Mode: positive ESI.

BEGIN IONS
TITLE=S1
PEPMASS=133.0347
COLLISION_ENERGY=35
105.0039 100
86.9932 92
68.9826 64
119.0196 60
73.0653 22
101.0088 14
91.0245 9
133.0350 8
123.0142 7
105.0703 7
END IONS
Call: Reads as magnesium adduct ion (MgC3H9O4+). The spectrum may be mixed. Elutes at 10.4 min.

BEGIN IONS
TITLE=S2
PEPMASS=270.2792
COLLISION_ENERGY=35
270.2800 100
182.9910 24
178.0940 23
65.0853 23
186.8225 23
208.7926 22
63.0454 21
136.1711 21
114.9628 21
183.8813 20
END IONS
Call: Tentative composition C17H36NO+. This scan alone may not settle the call. Some main peaks are unassigned, so the spectrum may be mixed. Elutes at 10.4 min.

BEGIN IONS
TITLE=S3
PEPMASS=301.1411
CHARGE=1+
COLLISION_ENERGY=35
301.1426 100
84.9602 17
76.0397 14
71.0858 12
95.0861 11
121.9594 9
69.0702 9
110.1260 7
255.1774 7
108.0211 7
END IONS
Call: Tentative composition C16H22NaO4+. This scan alone may not settle the call. Elutes at 10.4 min.

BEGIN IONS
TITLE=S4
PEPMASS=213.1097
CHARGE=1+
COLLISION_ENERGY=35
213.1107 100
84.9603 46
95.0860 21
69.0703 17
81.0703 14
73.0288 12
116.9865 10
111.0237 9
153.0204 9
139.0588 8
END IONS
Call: Low-mass fragments fit 73.0288 C3H5O2+, 69.0703 C5H9+. Elutes at 10.4 min.

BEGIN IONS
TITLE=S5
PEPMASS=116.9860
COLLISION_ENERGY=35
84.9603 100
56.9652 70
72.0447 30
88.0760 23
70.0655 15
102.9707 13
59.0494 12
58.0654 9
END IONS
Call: Likely inorganic or metal-containing ion. This scan alone may not settle the call. Elutes at 10.4 min.

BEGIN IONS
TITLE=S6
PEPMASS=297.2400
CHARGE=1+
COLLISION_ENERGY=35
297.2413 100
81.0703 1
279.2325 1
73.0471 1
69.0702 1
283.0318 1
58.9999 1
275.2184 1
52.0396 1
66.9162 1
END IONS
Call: Composition C16H34NaO3+; not identified further. Another ion of the same compound would help confirm this. Elutes at 10.4 min.

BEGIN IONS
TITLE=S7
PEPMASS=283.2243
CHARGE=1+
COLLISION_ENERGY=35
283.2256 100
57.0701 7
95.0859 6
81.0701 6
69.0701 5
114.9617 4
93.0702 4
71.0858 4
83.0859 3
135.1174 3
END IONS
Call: Tentative composition C15H32NaO3+. Elutes at 10.4 min.
Assigned peaks: m/z 283.2256 C15H32NaO3+ (precursor); m/z 135.1174 C10H15+; m/z 95.0859 C7H11+; m/z 93.0702 C7H9+; m/z 83.0859 C6H11+; m/z 81.0701 C6H9+; m/z 71.0858 C5H11+; m/z 69.0701 C5H9+; m/z 57.0701 C4H9+

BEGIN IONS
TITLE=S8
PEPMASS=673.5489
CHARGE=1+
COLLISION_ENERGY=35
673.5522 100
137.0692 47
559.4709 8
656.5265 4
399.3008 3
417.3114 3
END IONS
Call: Likely formula C39H74N2O5 ([M+Na]+, ion C39H74N2NaO5+). Likely class: Carboxylic acids and derivatives. Elutes at 10.5 min.
Assigned peaks: m/z 673.5522 C39H74N2NaO5+ (precursor); m/z 656.5265 C39H71NNaO5+ (loss of NH3); m/z 559.4709 C34H64NaO4+; m/z 417.3114 C23H42N2NaO3+; m/z 399.3008 C23H40N2NaO2+; m/z 137.0692 C5H10N2NaO+
Candidates for C39H74N2O5 [M+Na]+, with the chance of each: 0.18 CCCCCCCCC=CCCCCCCCC(=O)OC(CCCCCCCC)CCCCCCC(=O)NC(CCCN)C(=O)O; 0.03 CCCCCCCCC=CCCCCCCCC(=O)OC(CCCCCCC)CCCCCCCC(=O)NC(CCCN)C(=O)O (in silico); 0.79 something else

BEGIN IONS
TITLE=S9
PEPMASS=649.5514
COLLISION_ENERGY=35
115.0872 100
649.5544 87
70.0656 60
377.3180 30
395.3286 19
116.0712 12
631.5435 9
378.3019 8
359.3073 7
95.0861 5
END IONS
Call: [M+H]+ of C39H72N2O5; a weak lead is CCCCCCC=CCCCCCCCC(=O)OC(C=CCCCCCCCC)CCCCCCC(=O)NC(CCCN)C(=O)O or something close to it. Likely class: Carboxylic acids and derivatives. Elutes at 10.5 min.
Assigned peaks: m/z 649.5544 C39H73N2O5+ (precursor); m/z 631.5435 C39H71N2O4+ (loss of H2O); m/z 395.3286 C23H43N2O3+; m/z 378.3019 C23H40NO3+; m/z 377.3180 C23H41N2O2+; m/z 359.3073 C23H39N2O+; m/z 116.0712 C5H10NO2+; m/z 115.0872 C5H11N2O+; m/z 95.0861 C7H11+; m/z 70.0656 C4H8N+
Candidates for C39H72N2O5 [M+H]+, with the chance of each: 0.28 CCCCCCC=CCCCCCCCC(=O)OC(C=CCCCCCCCC)CCCCCCC(=O)NC(CCCN)C(=O)O; 0.72 something else

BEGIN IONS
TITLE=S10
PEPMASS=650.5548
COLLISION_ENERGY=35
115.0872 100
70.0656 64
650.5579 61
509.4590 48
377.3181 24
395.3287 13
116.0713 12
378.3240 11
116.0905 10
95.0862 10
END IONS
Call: [M+H]+ of C39H72N2O5; a weak lead is CCCCCCC=CCCCCCCCC(=O)OC(C=CCCCCCCCC)CCCCCCC(=O)NC(CCCN)C(=O)O or something close to it. The selected precursor is its M+1 isotope peak. Elutes at 10.5 min.

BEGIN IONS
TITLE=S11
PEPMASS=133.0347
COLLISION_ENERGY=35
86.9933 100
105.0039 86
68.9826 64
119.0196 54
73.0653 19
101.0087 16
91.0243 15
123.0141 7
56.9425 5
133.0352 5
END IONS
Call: Reads as magnesium adduct ion (MgC3H9O4+). The spectrum may be mixed. Elutes at 10.5 min.

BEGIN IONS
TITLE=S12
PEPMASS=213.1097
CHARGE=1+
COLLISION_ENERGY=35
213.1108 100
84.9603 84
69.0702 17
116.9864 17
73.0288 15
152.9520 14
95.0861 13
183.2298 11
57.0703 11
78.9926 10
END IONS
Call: Low-mass fragments fit 73.0288 C3H5O2+, 69.0702 C5H9+, 57.0703 C4H9+. Elutes at 10.5 min.

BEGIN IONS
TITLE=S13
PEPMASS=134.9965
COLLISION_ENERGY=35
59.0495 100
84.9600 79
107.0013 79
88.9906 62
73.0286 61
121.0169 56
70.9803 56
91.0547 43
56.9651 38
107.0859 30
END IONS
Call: Likely metal adduct ion. The spectrum may be mixed. Elutes at 10.5 min.

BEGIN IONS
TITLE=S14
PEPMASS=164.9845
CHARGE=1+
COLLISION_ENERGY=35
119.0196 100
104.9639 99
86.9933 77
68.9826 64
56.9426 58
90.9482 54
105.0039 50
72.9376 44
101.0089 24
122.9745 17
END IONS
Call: Likely inorganic or metal-containing ion. Elutes at 10.5 min.

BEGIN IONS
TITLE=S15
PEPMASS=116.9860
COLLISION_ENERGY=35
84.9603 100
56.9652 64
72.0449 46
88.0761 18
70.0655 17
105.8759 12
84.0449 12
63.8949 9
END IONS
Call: Likely inorganic or metal-containing ion. This scan alone may not settle the call. Elutes at 10.5 min.

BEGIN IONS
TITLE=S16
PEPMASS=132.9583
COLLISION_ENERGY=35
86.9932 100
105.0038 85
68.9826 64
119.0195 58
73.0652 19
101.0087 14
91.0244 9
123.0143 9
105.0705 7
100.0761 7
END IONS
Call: Not annotated. The spectrum may be mixed. Elutes at 10.5 min.

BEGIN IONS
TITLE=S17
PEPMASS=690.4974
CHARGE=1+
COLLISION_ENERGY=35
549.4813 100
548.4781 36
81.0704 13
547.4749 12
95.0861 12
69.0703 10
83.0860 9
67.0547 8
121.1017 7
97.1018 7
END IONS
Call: Losses from the precursor: C2H8NO4P to 549.4813. Low-mass fragments fit 121.1017 C9H13+, 97.1018 C7H13+, 95.0861 C7H11+, 83.0860 C6H11+, 81.0704 C6H9+, 69.0703 C5H9+, 67.0547 C5H7+. Elutes at 10.5 min.

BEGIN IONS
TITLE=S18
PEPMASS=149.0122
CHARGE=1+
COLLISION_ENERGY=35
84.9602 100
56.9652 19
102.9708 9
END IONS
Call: Reads as calcium adduct ion (CaC3H9O4+). Elutes at 10.5 min.

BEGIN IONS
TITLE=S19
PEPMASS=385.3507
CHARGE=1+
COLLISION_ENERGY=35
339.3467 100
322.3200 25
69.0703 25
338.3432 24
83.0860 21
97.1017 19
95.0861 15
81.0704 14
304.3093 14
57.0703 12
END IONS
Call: Likely formula C23H45NO3 ([M+H]+, ion C23H46NO3+). The selected precursor is its M+1 isotope peak. Elutes at 10.6 min.

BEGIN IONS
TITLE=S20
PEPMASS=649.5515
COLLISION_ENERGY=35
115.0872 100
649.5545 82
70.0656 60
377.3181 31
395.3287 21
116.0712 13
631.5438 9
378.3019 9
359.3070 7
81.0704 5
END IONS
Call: [M+H]+ of C39H72N2O5; a weak lead is CCCCCCC=CCCCCCCCC(=O)OC(C=CCCCCCCCC)CCCCCCC(=O)NC(CCCN)C(=O)O or something close to it. Likely class: Carboxylic acids and derivatives. Elutes at 10.6 min.
Assigned peaks: m/z 649.5545 C39H73N2O5+ (precursor); m/z 631.5438 C39H71N2O4+ (loss of H2O); m/z 395.3287 C23H43N2O3+; m/z 378.3019 C23H40NO3+; m/z 377.3181 C23H41N2O2+; m/z 359.3070 C23H39N2O+; m/z 116.0712 C5H10NO2+; m/z 115.0872 C5H11N2O+; m/z 81.0704 C6H9+; m/z 70.0656 C4H8N+
Candidates for C39H72N2O5 [M+H]+, with the chance of each: 0.28 CCCCCCC=CCCCCCCCC(=O)OC(C=CCCCCCCCC)CCCCCCC(=O)NC(CCCN)C(=O)O; 0.72 something else

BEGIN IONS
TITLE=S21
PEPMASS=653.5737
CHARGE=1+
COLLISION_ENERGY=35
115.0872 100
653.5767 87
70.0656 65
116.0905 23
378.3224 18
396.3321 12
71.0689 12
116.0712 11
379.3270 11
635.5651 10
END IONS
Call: Tentative composition C39H75N2O5+. The selected precursor is its M+2 isotope peak. Elutes at 10.6 min.

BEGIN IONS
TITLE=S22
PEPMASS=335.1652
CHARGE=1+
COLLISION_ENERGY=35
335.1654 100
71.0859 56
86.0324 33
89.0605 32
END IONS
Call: Tentative composition C17H28NaO3S+. Elutes at 10.6 min.
Assigned peaks: m/z 335.1654 C17H28NaO3S+ (precursor); m/z 71.0859 C5H11+
Candidates for C17H28O3S [M+Na]+, with the chance of each: 0.47 4-undecylbenzenesulfonic acid, CCCCCCCCCCCc1ccc(S(=O)(=O)O)cc1; 0.53 something else

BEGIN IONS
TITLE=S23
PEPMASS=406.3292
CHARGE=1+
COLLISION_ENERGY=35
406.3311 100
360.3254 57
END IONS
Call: Composition C23H45NNaO3+; not identified further. This scan alone may not settle the call. Elutes at 10.6 min.
Assigned peaks: m/z 406.3311 C23H45NNaO3+ (precursor); m/z 360.3254 C22H43NNaO+ (loss of CH2O2)
Candidates for C23H45NO3 [M+Na]+, with the chance of each: 0.14 Serinolamide A, CCCCCCCCCCCCCC=CCCC(=O)N(C)C(CO)COC; 0.03 11-(dodecanoylamino)undecanoic acid, CCCCCCCCCCCC(=O)NCCCCCCCCCCC(=O)O; 0.83 something else

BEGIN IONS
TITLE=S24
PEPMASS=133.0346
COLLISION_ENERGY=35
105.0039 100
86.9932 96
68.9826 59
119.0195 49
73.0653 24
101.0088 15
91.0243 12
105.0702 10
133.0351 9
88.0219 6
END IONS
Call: Reads as magnesium adduct ion (MgC3H9O4+). Elutes at 10.6 min.

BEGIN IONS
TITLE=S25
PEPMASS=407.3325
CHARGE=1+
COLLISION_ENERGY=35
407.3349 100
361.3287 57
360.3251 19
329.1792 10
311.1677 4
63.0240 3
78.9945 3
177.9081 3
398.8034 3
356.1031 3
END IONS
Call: Tentative composition C23H45NNaO3+. The selected precursor is its M+1 isotope peak. Elutes at 10.6 min.

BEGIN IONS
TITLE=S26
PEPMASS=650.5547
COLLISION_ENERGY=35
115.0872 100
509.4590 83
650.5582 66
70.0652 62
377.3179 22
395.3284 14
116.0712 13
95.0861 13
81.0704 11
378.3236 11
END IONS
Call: [M+H]+ of C39H72N2O5; a weak lead is CCCCCCC=CCCCCCCCC(=O)OC(C=CCCCCCCCC)CCCCCCC(=O)NC(CCCN)C(=O)O or something close to it. The selected precursor is its M+1 isotope peak. Elutes at 10.6 min.

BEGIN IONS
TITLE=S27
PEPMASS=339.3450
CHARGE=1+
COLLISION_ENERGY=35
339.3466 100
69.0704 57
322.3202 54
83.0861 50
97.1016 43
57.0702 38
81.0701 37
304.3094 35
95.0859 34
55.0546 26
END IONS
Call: A weak lead: FA 22:1 amide, C22H43NO, [M+H]+. The selected precursor is its M+1 isotope peak. Elutes at 10.6 min.

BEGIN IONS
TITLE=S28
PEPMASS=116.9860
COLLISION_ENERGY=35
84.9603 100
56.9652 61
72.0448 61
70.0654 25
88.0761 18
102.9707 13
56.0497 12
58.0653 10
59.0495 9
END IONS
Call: Likely inorganic or metal-containing ion. This scan alone may not settle the call. Elutes at 10.6 min.

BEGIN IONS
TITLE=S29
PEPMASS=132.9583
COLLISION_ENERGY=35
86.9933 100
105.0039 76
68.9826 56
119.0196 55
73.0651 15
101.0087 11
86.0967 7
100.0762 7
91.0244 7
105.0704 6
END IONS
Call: No annotation. The spectrum may be mixed. Elutes at 10.6 min.

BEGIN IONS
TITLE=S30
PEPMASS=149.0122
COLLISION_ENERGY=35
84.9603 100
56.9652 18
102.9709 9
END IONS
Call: Reads as calcium adduct ion (CaC3H9O4+). Elutes at 10.6 min.

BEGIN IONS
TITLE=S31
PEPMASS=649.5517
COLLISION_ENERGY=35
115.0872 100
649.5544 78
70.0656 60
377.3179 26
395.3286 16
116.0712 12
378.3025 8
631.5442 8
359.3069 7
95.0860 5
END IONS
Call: [M+H]+ of C39H72N2O5; a weak lead is CCCCCCC=CCCCCCCCC(=O)OC(C=CCCCCCCCC)CCCCCCC(=O)NC(CCCN)C(=O)O or something close to it. Likely class: Carboxylic acids and derivatives. Elutes at 10.7 min.
Assigned peaks: m/z 649.5544 C39H73N2O5+ (precursor); m/z 631.5442 C39H71N2O4+ (loss of H2O); m/z 395.3286 C23H43N2O3+; m/z 378.3025 C23H40NO3+; m/z 377.3179 C23H41N2O2+; m/z 359.3069 C23H39N2O+; m/z 116.0712 C5H10NO2+; m/z 115.0872 C5H11N2O+; m/z 95.0860 C7H11+; m/z 70.0656 C4H8N+
Candidates for C39H72N2O5 [M+H]+, with the chance of each: 0.28 CCCCCCC=CCCCCCCCC(=O)OC(C=CCCCCCCCC)CCCCCCC(=O)NC(CCCN)C(=O)O; 0.72 something else

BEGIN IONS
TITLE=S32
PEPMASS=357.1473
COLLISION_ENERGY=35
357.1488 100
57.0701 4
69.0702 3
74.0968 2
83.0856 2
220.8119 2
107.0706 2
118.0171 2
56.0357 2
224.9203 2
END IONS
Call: Tentative composition C24H21O3+. Possibly formed in the source. Elutes at 10.7 min.
Assigned peaks: m/z 357.1488 C24H21O3+ (precursor); m/z 107.0706 C4H11O3+; m/z 83.0856 C6H11+; m/z 69.0702 C5H9+; m/z 57.0701 C4H9+

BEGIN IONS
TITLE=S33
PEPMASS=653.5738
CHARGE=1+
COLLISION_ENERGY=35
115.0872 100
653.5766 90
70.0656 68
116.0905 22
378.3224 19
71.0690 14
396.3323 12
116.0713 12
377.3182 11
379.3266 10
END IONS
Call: Tentative composition C39H75N2O5+. The selected precursor is its M+2 isotope peak. Elutes at 10.7 min.

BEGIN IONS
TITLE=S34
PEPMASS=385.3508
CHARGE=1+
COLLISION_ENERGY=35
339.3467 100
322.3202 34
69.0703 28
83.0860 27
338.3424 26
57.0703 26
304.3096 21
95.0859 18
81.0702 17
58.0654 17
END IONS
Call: Likely formula C23H45NO3 ([M+H]+, ion C23H46NO3+). The selected precursor is its M+1 isotope peak. Elutes at 10.7 min.

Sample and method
Organism: Vibrio cholerae
Instrument: Thermo Fusion Orbitrap
Study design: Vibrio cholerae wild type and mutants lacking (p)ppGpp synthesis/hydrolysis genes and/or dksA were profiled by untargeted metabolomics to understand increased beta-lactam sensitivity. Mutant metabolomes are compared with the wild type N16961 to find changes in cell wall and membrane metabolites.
Sample metadata: strain: N16961 background; material: bacterial cells; method: rp pos; genotype: wild type; sample source: Bacterial origin
Title: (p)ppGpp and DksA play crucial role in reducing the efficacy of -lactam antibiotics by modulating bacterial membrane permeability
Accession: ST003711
